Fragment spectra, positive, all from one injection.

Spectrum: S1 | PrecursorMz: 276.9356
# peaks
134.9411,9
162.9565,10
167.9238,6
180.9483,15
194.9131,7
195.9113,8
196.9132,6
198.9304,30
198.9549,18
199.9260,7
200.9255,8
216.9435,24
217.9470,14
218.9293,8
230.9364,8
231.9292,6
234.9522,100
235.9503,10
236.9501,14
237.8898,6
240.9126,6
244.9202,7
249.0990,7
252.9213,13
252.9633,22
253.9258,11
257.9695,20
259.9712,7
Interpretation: Reads as inorganic or metal-containing ion. Estimated probability 0.80. Retention time: 6.7 min.

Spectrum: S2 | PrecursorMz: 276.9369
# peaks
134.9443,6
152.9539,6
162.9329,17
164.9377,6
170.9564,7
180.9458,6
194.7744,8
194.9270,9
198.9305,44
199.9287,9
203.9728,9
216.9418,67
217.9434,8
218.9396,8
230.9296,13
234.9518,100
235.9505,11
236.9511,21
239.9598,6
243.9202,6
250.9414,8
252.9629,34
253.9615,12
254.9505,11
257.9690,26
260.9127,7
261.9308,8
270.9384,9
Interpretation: Reads as inorganic or metal-containing ion. Estimated probability 0.80. Retention time: 7.2 min.

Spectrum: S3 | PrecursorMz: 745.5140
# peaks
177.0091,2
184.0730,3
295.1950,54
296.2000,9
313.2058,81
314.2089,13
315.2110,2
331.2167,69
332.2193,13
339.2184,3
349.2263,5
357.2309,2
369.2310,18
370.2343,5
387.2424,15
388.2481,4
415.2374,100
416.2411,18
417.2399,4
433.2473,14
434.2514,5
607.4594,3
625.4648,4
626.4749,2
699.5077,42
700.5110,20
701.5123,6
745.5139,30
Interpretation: Losses from the precursor: CH2O2 to 699.5077. Candidate ion formulas, none certain: C46H69N2O6+ 0.14. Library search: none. Retention time: 9.2 min.

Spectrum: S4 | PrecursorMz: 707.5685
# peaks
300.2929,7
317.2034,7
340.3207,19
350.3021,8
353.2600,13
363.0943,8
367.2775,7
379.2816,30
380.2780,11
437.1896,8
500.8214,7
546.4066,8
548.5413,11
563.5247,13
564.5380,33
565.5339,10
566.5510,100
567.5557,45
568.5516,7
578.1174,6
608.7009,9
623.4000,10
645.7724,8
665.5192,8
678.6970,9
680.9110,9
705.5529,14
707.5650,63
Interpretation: The ion is C38H80N2O7P+. Likely class: Organic phosphoric acids and derivatives. This scan alone may not settle the call. Estimated probability 0.94. Retention time: 9.5 min.
Peaks: 300.2929 = C18H38NO2+ | 340.3207 = C21H42NO2+ | 350.3021 = C22H40NO2+ | 380.2780 = C22H38NO4+ | 548.5413 = C36H70NO2+ | 563.5247 = C32H72N2O3P+ | 564.5380 = C36H70NO3+ | 565.5339 = C35H69N2O3+ | 566.5510 = C36H72NO3+ | 665.5192 = C35H74N2O7P+ | 707.5650 = C38H80N2O7P+ (precursor)

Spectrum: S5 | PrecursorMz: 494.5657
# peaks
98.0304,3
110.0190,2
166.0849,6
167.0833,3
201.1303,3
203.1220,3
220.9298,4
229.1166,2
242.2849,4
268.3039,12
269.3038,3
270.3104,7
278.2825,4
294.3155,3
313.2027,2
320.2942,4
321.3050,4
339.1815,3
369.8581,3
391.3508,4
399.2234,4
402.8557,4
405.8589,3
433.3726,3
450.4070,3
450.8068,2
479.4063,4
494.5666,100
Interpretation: Tentative composition C34H72N+. Retention time: 9.8 min.

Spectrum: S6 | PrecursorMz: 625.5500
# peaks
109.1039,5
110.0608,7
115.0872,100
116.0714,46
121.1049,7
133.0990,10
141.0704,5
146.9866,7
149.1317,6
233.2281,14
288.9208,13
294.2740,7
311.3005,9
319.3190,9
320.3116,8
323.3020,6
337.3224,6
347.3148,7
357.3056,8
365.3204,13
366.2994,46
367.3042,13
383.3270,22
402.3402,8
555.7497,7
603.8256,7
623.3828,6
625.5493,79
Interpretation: [M+H]+ of C37H72N2O5; probably NAOrn 15:0/17:0, CCCCCCCCCCCCCCC(=O)OC(CCCCCCCC)CCCCCCCC(=O)NC(CCCN)C(=O)O or a near isomer. Estimated probability 0.75. Retention time: 9.8 min.
Peaks: 110.0608 = C6H8NO+ | 115.0872 = C5H11N2O+ | 116.0714 = C5H10NO2+ | 133.0990 = C5H13N2O2+ | 141.0704 = C11H9+ | 149.1317 = C11H17+ | 233.2281 = C17H29+ | 337.3224 = C21H41N2O+ | 347.3148 = C20H43O4+ | 365.3204 = C22H41N2O2+ | 366.2994 = C22H40NO3+ | 383.3270 = C22H43N2O3+ | 625.5493 = C37H73N2O5+ (precursor)
Chance of each structure for C37H72N2O5 [M+H]+: Ornithine-containing lipid, CC(C)CCCCCCCCCCCC(=O)OC(CCCCCCCCCCCC(C)C)CC(=O)NC(CCCN)C(=O)O 0.09 | NAOrn 15:0/17:0, CCCCCCCCCCCCCCC(=O)OC(CCCCCCCC)CCCCCCCC(=O)NC(CCCN)C(=O)O 0.08 | 5-amino-2-(9-undecanoyloxyhenicosanoylamino)pentanoic acid, CCCCCCCCCCCCC(CCCCCCCC(=O)NC(CCCN)C(=O)O)OC(=O)CCCCCCCCCC 0.07 | 5-amino-2-(9-decanoyloxydocosanoylamino)pentanoic acid, CCCCCCCCCCCCCC(CCCCCCCC(=O)NC(CCCN)C(=O)O)OC(=O)CCCCCCCCC 0.06 | 5-amino-2-(9-dodecanoyloxyicosanoylamino)pentanoic acid, CCCCCCCCCCCC(=O)OC(CCCCCCCCCCC)CCCCCCCC(=O)NC(CCCN)C(=O)O 0.05 | none of these 0.65

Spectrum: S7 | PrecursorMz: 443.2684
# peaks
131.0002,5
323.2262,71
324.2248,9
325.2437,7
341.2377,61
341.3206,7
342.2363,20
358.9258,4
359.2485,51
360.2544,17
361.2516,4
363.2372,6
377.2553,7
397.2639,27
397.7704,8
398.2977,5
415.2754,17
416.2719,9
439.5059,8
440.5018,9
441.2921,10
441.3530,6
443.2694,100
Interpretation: Losses from the precursor: CO to 415.2754, CH2O2 to 397.2639. Candidate ion formulas, none certain: C21H39N4O4S+ 0.08. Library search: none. Retention time: 10.0 min.

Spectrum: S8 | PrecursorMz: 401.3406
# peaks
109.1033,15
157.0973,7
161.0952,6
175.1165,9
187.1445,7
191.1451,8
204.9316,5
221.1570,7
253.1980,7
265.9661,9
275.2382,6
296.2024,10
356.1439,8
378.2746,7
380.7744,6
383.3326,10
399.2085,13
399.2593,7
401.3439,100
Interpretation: C27H45O2+; most likely C27H44O2 as [M+H]+. No structure assigned. Retention time: 10.6 min.

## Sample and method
Mass spectrometer: maXis
Study design: Subgingival and supragingival biofilms from adults with chronic periodontitis were sampled before and after a sodium hypochlorite or water rinse. Metabolite profiles were measured by LC-MS/MS and related to pocket depth and treatment over three visits.
Time: day 14 (visit 2)
Method: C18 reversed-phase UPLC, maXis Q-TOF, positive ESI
Clinical group: chronic periodontitis
Study: Periodontitis
MassIVE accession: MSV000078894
